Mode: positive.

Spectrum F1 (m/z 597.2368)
[388.1223, 4] [C26H18FNaO+•]
[407.1177, 25] [C20H20N2NaO6+]
[408.1266, 6]
[440.1174, 7] [C25H21NaO6+•]
[462.1298, 15]
[465.1647, 9]
[489.1501, 4]
[554.1830, 20]
[555.1850, 9]
[597.2371, 100] [C33H35FN2NaO6+ precursor]
Annotation: Likely formula C33H35FN2O6 ([M+Na]+, ion C33H35FN2NaO6+). This ion alone may not settle the call. RT 4.1 min.

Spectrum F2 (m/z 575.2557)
[91.0527, 22] [C7H7+]
[109.0435, 26] [C7H6F+]
[236.0872, 17]
[294.1308, 17]
[308.1454, 100] [C16H22NO5+]
[422.1379, 18] [C24H21FNO5+]
[436.1936, 45]
[438.2010, 55]
[439.2123, 20]
[557.2505, 53]
Annotation: Likely formula C33H35FN2O6 ([M+H]+, ion C33H36FN2O6+). RT 4.1 min.
Ranked candidates for C33H35FN2O6 [M+H]+: CC(C)C1(C(=O)Nc2ccccc2)C(=O)N(CCC(O)CC(O)CC(=O)O)C(c2ccc(F)cc2)=C1c1ccccc1 (0.48); not listed (0.52)

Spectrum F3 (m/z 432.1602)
[105.0336, 32]
[123.0222, 43]
[147.0225, 29]
[227.0680, 29] [C14H11O3+]
[245.0831, 67]
[255.1181, 72]
[277.1059, 44]
[341.1161, 100]
[341.2803, 29]
[414.1451, 33] [C26H21FNO3+]
Annotation: Likely formula C26H22FNO4 ([M+H]+, ion C26H23FNO4+). This scan alone may not settle the call. RT 4.2 min.

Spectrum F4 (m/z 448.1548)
[110.0597, 32]
[120.0437, 44]
[123.0228, 100]
[165.0685, 24] [C13H9+]
[197.0748, 20] [C14H10F+]
[241.0640, 32]
[269.0598, 32] [C16H10FO3+]
[295.1102, 38]
[320.1092, 32]
[360.1024, 57] [C22H15FNO3+]
Annotation: Ion formula probably C26H23FNO5+. RT 4.3 min.

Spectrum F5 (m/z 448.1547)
[110.0582, 42]
[120.0408, 21]
[123.0224, 81]
[241.0645, 48]
[269.0578, 44]
[295.1121, 45] [C19H16FO2+]
[313.1193, 16]
[320.1069, 47] [C20H15FNO2+]
[360.1015, 100]
[361.1033, 25]
Annotation: Ion formula probably C26H23FNO5+. This scan alone may not settle the call. RT 4.3 min.

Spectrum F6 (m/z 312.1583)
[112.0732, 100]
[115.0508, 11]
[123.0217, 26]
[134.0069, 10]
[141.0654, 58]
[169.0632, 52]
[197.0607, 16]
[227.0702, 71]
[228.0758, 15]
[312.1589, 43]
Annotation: Ion formula probably C19H22NO3+. RT 4.3 min.

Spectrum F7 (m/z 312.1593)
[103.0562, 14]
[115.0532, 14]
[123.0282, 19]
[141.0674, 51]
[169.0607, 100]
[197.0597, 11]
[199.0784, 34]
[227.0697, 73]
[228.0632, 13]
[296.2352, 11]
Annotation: Ion formula probably C19H22NO3+. Much of the strong signal is not assigned to this ion. RT 4.3 min.

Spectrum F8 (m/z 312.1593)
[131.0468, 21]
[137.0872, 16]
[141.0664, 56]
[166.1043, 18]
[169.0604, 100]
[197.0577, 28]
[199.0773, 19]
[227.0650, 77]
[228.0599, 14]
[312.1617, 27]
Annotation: The ion is C19H22NO3+. This scan alone may not settle the call. Much of the strong signal is not assigned to this ion. RT 4.3 min.

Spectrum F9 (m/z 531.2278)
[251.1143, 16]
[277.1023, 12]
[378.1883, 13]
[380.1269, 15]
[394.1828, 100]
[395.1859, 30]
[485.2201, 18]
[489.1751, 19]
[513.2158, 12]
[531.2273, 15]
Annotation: Losses from the precursor: H2O to 513.2158, CH2O2 to 485.2201. RT 4.4 min.

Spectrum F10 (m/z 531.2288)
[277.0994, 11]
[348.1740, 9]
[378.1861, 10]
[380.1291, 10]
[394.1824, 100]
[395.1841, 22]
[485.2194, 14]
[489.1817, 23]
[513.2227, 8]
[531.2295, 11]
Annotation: Losses from the precursor: C3H6 to 489.1817, CH2O2 to 485.2194. RT 4.4 min.

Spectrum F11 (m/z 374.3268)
[83.0892, 8]
[107.0827, 8]
[227.2567, 6]
[255.2301, 100] [C16H31O2+]
[256.2387, 11]
[256.2729, 7]
[257.2424, 10]
[289.0245, 7]
[335.1881, 7]
[374.3267, 45] [C21H44NO4+ precursor]
Annotation: Ion formula probably C21H44NO4+. This scan alone may not settle the call. RT 4.5 min.

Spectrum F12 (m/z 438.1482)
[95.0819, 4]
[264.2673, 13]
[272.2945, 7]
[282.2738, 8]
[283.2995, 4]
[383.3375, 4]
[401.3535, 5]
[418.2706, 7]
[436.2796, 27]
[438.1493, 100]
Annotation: Not annotated. RT 4.5 min.

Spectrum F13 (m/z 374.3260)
[79.0545, 7] [C6H7+]
[86.1037, 10]
[91.0536, 7] [C7H7+]
[99.0432, 9] [C5H7O2+]
[166.0517, 8]
[227.1869, 9]
[255.2311, 100] [C16H31O2+]
[256.2163, 6]
[256.2381, 17]
[374.3295, 25]
Annotation: Ion formula probably C21H44NO4+. RT 4.5 min.

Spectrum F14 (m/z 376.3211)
[149.1304, 12] [C11H17+]
[177.1256, 18] [C12H17O+]
[191.1425, 13] [C13H19O+]
[203.1809, 8]
[323.2709, 24] [C24H35+]
[341.2853, 34]
[358.3094, 100] [C24H40NO+]
[359.3147, 28]
[374.3181, 10]
[376.3239, 16]
Annotation: Tentatively CC(CCC(N)=O)C1CCC2C3CCC4CC(O)CCC4(C)C3CCC12C or a related isomer (C24H41NO2, [M+H]+). Class: Steroids and steroid derivatives. RT 4.6 min.
Ranked candidates for C24H41NO2 [M+H]+: CC(CCC(N)=O)C1CCC2C3CCC4CC(O)CCC4(C)C3CCC12C (0.36); CC(CCC(N)=O)C1CCC2C3C(O)CC4CCCCC4(C)C3CCC12C (0.17); not listed (0.47)

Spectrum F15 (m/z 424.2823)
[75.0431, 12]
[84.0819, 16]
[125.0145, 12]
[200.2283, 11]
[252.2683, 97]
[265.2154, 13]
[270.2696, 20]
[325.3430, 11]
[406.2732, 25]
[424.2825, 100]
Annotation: By mass alone: 75.0431 C3H7O2+. RT 4.6 min.

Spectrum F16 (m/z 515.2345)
[251.1200, 9] [C18H16F+]
[378.1872, 33]
[379.1896, 8]
[380.1264, 16]
[394.1819, 100] [C27H23FN2+•]
[395.1817, 24]
[396.1902, 11]
[469.2260, 10] [C30H30FN2O2+]
[473.1868, 20]
[474.1877, 8]
Annotation: Ion formula probably C31H32FN2O4+. RT 4.7 min.

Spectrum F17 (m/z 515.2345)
[251.1202, 13] [C18H16F+]
[277.1021, 12]
[362.1196, 12]
[378.1855, 36] [C24H25FNO2+]
[380.1271, 17]
[394.1809, 100]
[395.1849, 25]
[469.2298, 11]
[473.1881, 27]
[515.2347, 10] [C31H32FN2O4+ precursor]
Annotation: Ion formula probably C31H32FN2O4+. RT 4.7 min.

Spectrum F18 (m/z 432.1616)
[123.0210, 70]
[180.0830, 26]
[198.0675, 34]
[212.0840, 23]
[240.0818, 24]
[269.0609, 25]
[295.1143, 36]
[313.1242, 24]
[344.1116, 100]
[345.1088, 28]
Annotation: Unknown. RT 4.7 min.

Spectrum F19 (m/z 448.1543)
[110.0580, 55]
[120.0430, 40] [C7H6NO+]
[123.0222, 100]
[165.0657, 16]
[213.0699, 28] [C14H10FO+]
[214.0643, 13]
[241.0625, 25]
[295.1111, 26]
[320.1072, 32] [C20H15FNO2+]
[360.1035, 43]
Annotation: Ion formula probably C26H23FNO5+. RT 4.7 min.

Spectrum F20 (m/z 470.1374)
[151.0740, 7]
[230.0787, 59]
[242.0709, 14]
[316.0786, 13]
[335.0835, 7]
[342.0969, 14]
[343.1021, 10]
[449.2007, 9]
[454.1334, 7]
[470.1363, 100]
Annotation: Ion formula probably C26H22FNNaO5+. This ion alone may not settle the call. RT 4.8 min.

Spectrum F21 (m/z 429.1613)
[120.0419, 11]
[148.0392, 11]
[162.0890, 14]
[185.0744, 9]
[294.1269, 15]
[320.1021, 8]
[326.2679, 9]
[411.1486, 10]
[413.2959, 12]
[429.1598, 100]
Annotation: Losses from the precursor: H2O to 411.1486. RT 4.8 min.

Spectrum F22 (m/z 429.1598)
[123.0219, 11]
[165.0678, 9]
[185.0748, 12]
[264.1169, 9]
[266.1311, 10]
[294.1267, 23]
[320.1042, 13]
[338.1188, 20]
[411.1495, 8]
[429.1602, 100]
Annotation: Candidate ion formulas, none certain: C23H23F2N2O4+ (100% of fragment height). RT 4.8 min.

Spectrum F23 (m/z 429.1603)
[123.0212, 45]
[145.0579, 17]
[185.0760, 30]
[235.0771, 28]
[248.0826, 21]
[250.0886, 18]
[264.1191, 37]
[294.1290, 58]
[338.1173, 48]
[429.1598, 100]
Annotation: Unassigned. RT 4.8 min.

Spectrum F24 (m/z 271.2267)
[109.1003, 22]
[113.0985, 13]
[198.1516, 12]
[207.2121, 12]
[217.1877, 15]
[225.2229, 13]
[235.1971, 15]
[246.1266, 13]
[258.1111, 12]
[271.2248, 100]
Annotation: Ion formula probably C16H31O3+. RT 4.9 min.

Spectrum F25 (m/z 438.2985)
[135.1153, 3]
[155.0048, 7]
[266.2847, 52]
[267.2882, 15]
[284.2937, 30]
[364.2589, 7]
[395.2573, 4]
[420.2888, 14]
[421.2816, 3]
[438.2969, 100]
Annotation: The ion is C21H45NO6P+. This scan alone may not settle the call. RT 4.9 min.

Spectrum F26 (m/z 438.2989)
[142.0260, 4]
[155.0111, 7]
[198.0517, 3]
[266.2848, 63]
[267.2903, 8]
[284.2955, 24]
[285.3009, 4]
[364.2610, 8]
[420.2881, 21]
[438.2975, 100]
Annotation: The ion is C21H45NO6P+. This scan alone may not settle the call. RT 4.9 min.

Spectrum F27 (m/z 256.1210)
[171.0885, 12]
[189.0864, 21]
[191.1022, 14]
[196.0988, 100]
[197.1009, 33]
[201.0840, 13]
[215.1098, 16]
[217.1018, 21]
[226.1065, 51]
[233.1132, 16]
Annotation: Losses from the precursor: C2H4O2 to 196.0988. RT 4.9 min.

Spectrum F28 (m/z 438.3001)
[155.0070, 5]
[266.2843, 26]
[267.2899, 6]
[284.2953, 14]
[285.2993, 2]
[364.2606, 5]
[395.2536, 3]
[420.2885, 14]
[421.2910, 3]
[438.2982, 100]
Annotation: Losses from the precursor: H2O to 420.2885. RT 5.0 min.

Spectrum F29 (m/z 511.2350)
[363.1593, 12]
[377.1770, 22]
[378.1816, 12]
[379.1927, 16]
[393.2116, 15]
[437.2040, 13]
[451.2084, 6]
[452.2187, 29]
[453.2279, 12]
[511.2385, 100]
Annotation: Losses from the precursor: C5H8O4 to 379.1927. RT 5.0 min.

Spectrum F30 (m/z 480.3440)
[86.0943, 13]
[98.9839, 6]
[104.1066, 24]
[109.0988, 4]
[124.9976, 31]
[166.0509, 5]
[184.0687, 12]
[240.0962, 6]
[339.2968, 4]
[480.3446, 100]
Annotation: The ion is C24H51NO6P+. This scan alone may not settle the call. RT 5.0 min.

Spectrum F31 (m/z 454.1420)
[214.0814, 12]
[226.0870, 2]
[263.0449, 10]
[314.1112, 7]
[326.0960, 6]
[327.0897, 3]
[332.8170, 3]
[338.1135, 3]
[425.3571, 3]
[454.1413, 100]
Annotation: Candidate ion formulas, none certain: C23H24N3O5S+ (79% of fragment height). RT 5.0 min.

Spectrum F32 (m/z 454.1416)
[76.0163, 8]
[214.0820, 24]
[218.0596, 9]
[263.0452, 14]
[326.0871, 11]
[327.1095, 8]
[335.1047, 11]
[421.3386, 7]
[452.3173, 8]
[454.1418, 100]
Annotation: Candidate ion formulas, none certain: C23H24N3O5S+ (63% of fragment height). RT 5.1 min.

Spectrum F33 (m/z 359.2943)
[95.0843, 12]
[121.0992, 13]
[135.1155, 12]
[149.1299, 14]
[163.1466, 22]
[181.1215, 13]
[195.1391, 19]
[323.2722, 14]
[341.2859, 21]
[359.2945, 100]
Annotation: Losses from the precursor: 2 H2O to 323.2722. By mass alone: 163.1466 C12H19+, 135.1155 C10H15+, 95.0843 C7H11+. RT 5.1 min.

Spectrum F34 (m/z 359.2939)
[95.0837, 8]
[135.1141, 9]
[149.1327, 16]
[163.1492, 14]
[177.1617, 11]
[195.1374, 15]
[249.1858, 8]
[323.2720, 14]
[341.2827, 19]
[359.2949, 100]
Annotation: Losses from the precursor: H2O to 341.2827, 2 H2O to 323.2720. RT 5.1 min.

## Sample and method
Organism or sample type: Homo sapiens
Instrument: maXis
Study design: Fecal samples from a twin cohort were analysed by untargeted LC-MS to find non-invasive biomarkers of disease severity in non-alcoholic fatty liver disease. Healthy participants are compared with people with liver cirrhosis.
Clinical group: healthy
Material: feces
Method: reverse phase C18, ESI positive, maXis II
Extract: methanol-water (1:1)
Title: twin study
